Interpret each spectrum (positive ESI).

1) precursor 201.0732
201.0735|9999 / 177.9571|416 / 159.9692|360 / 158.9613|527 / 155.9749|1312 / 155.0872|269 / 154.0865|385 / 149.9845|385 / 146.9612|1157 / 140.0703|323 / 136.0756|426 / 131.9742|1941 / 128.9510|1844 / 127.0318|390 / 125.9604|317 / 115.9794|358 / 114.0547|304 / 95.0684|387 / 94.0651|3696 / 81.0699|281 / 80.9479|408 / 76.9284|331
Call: Reads as inorganic or metal-containing ion. This scan alone may not settle the call. (p = 0.78). Retention 172 s.

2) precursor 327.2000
327.2014|418 precursor / 283.1744|1283 C12H27O7+ loss of C2H4O / 200.0919|566 / 177.1120|956 C8H17O4+ (piece *CCOCCOCCOCCO) / 133.0859|5146 C6H13O3+ (piece *CCOCCOCCO) / 89.0597|9999 C4H9O2+ (piece *CCOCCO) / 87.0442|830 C4H7O2+ / 73.0286|1697 C3H5O2+
Call: [M+H]+ of C14H30O8, probably heptaethylene glycol, OCCOCCOCCOCCOCCOCCOCCO. (p = 0.74). Retention 169 s.
Candidates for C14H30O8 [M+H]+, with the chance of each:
- heptaethylene glycol, OCCOCCOCCOCCOCCOCCOCCO: 74%
- none of these: 26%

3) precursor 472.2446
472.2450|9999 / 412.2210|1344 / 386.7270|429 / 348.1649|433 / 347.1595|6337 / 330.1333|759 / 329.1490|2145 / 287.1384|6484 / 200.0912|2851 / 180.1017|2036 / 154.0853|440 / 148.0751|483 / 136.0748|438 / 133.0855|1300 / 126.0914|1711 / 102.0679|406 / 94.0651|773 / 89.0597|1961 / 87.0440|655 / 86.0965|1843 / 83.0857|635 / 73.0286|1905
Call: By mass alone: 126.0914 C7H12NO+, 94.0651 C6H8N+, 89.0597 C4H9O2+, 87.0440 C4H7O2+, 86.0965 C5H12N+, 83.0857 C6H11+, 73.0286 C3H5O2+. Possible markers: 89.0597 (polyethylene glycol unit), 86.0965 (leucine or isoleucine immonium). Formula candidates: C25H34N3O6+, score 0.10. Retention 169 s.

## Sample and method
Source given for the study: environmental samples
Instrument: Q Exactive
Preparation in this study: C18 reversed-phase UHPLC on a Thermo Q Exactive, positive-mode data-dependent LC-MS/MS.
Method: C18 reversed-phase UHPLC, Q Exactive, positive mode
Data set: EMP 500 Metabolomics
